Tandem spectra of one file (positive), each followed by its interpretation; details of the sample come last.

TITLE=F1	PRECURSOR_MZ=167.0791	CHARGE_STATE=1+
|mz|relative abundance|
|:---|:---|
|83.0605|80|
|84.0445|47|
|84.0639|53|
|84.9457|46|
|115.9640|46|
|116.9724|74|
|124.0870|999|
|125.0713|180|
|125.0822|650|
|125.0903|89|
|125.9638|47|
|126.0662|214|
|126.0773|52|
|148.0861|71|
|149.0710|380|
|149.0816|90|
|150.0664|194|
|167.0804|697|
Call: By mass alone: 126.0662 C5H8N3O+, 125.0822 C5H9N4+, 125.0713 C6H9N2O+, 83.0605 C4H7N2+. Formula: undetermined. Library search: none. Retention 704 s.

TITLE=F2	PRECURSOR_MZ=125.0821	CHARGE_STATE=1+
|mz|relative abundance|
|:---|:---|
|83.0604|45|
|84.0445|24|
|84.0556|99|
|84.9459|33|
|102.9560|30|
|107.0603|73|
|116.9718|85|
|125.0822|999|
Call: Best ion formula, uncertain: C5H9N4+. Retention 640 s.

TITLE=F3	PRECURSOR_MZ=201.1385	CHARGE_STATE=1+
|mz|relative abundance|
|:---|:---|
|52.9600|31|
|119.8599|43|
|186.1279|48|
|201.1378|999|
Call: Best ion formula, uncertain: C13H17N2+. Retention 656 s.

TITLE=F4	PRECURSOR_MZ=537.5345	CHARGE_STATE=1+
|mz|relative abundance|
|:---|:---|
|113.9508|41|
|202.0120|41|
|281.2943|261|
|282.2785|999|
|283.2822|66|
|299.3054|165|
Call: Likely formula C34H68N2O2 ([M+H]+, ion C34H69N2O2+). A better scan would help confirm this. Retention 693 s.
Peak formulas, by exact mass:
281.2943 C18H37N2+
282.2785 C18H36NO+
299.3054 C18H39N2O+
Structure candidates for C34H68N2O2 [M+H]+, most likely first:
N-[2-(hexadecanoylamino)ethyl]hexadecanamide, CCCCCCCCCCCCCCCC(=O)NCCNC(=O)CCCCCCCCCCCCCCC 0.26
2-hexyl-N-[2-(2-hexyldecanoylamino)ethyl]decanamide, CCCCCCCCC(CCCCCC)C(=O)NCCNC(=O)C(CCCCCC)CCCCCCCC 0.04
N-(1-amino-3-hydroxyoctadec-4-en-2-yl)hexadecanamide, CCCCCCCCCCCCCC=CC(O)C(CN)NC(=O)CCCCCCCCCCCCCCC 0.03
none of these 0.67

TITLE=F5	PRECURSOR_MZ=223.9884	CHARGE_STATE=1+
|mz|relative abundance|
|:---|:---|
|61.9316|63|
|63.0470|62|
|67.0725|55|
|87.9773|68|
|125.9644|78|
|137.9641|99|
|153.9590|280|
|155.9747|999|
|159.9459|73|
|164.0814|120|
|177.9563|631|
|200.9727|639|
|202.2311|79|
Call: Likely inorganic or metal-containing ion. Retention 706 s.

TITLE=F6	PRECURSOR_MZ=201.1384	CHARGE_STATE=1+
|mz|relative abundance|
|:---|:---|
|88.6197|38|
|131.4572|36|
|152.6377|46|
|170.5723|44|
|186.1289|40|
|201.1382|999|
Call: Best ion formula, uncertain: C13H17N2+. A better scan would help confirm this. Retention 667 s.

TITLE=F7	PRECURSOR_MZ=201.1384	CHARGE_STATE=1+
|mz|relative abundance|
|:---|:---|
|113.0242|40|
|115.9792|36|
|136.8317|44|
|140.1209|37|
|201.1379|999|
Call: Ion formula C13H17N2+; adduct and structure open. A better scan would help confirm this. Retention 699 s.

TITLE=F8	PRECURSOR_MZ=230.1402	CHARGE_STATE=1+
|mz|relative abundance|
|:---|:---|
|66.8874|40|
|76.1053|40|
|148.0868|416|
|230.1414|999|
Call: Likely formula C12H15N5 ([M+H]+, ion C12H16N5+). Retention 705 s.
Peak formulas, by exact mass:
148.0868 C8H10N3+ loss of C4H6N2
230.1414 C12H16N5+ precursor

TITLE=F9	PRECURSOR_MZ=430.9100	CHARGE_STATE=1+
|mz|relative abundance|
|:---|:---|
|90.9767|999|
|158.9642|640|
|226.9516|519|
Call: Likely inorganic or metal-containing ion. Retention 707 s.

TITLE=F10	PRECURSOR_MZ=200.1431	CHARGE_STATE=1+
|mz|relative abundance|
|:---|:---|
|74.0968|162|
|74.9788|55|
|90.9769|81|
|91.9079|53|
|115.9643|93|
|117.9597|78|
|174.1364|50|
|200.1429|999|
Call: Ion formula C14H18N+; adduct and structure open. A better scan would help confirm this. Retention 646 s.

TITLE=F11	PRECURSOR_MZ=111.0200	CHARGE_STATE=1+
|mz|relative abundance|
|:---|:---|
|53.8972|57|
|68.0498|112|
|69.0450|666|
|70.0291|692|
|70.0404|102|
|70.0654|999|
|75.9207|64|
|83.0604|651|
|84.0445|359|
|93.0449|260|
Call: Formula: undetermined. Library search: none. Retention 704 s.

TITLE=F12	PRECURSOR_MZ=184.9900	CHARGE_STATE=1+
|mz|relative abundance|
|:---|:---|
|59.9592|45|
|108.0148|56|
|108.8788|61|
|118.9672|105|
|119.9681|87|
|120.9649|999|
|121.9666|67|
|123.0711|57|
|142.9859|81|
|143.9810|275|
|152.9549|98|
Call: Likely inorganic or metal-containing ion. Retention 662 s.

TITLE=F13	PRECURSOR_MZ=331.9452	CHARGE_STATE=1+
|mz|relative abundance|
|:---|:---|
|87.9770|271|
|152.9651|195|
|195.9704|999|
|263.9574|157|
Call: Likely inorganic or metal-containing ion. Retention 707 s.

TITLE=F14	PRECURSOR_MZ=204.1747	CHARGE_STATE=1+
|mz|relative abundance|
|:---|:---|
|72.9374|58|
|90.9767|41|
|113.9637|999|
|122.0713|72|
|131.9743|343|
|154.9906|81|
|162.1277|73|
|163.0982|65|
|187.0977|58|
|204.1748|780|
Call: Best ion formula, uncertain: C14H22N+. A better scan would help confirm this. Much of the strong signal is not assigned to this ion. Retention 707 s.

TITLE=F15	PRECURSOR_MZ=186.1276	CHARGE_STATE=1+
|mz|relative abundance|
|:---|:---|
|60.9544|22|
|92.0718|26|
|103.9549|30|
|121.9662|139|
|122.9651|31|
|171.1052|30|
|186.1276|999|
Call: Likely inorganic or metal-containing ion. A better scan would help confirm this. Retention 701 s.

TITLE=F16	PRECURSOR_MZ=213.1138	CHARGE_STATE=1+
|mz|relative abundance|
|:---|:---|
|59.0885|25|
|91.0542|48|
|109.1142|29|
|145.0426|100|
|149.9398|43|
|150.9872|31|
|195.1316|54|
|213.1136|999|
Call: Best ion formula, uncertain: C12H13N4+. A better scan would help confirm this. Retention 706 s.

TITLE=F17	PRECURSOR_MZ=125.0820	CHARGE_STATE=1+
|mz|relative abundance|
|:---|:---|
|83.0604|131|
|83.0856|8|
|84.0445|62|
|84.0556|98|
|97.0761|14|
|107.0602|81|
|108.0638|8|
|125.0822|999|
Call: By mass alone: 97.0761 C5H9N2+, 84.0556 C3H6N3+, 84.0445 C4H6NO+, 83.0856 C6H11+, 83.0604 C4H7N2+. Often a marker: 84.0445 (glutamate or glutamine fragment); isomers are possible. Formula: undetermined. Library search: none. Retention 701 s.

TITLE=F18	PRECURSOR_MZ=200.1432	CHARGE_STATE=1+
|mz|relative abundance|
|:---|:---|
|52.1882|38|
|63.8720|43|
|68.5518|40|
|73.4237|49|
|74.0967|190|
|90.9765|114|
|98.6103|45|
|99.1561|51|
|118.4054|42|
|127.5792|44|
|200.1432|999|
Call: Ion formula C14H18N+; adduct and structure open. Retention 657 s.

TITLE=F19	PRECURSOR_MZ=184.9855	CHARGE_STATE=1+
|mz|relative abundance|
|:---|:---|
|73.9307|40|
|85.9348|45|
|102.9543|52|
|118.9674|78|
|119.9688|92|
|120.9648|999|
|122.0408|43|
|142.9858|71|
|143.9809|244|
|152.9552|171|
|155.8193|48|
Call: Likely inorganic or metal-containing ion. Retention 684 s.

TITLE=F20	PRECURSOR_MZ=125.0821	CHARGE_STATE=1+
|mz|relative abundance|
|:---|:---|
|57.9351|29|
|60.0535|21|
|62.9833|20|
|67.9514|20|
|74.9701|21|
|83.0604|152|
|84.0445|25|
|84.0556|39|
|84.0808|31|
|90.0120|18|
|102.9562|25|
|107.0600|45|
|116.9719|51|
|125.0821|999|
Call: By mass alone: 84.0808 C5H10N+, 84.0556 C3H6N3+, 84.0445 C4H6NO+, 83.0604 C4H7N2+. Often a marker: 84.0808 (lysine or pipecolate immonium), 84.0445 (glutamate or glutamine fragment); isomers are possible. Formula: undetermined. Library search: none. Retention 680 s.

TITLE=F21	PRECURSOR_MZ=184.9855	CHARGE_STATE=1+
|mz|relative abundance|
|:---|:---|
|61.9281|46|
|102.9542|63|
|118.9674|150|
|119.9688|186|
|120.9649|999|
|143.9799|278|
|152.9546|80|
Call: Likely inorganic or metal-containing ion. Retention 640 s.

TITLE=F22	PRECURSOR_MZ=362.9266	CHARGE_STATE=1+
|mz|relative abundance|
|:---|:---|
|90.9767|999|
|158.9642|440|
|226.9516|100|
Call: Reads as salt cluster ion (C5H5O10Na6+). Retention 708 s.

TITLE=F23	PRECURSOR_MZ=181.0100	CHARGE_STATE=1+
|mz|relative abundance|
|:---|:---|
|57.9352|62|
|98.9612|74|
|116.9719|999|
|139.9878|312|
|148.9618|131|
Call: Likely inorganic or metal-containing ion. Retention 669 s.

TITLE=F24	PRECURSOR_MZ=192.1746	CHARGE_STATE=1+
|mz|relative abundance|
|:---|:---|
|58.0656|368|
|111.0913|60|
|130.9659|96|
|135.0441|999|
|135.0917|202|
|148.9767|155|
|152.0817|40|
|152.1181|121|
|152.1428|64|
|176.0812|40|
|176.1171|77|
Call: Ion formula C13H22N+; adduct and structure open. A better scan would help confirm this. Much of the strong signal is not assigned to this ion. Retention 707 s.

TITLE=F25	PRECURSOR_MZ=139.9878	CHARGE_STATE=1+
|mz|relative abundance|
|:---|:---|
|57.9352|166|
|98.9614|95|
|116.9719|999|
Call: Likely inorganic or metal-containing ion. Retention 678 s.

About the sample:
Organism or sample type: Rattus norvegicus
Acquired on: Q Exactive
Preparation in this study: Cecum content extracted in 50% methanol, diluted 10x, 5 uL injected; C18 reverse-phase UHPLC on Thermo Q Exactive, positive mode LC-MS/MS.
Run details: setting: site NY; material: cecum; extract: 50% MeOH; method: C18 reverse phase, positive mode, Q Exactive
Title: CMI - SEED - Cecum Metabolomics
Keywords: rat, cecum, SEED, CMI
MassIVE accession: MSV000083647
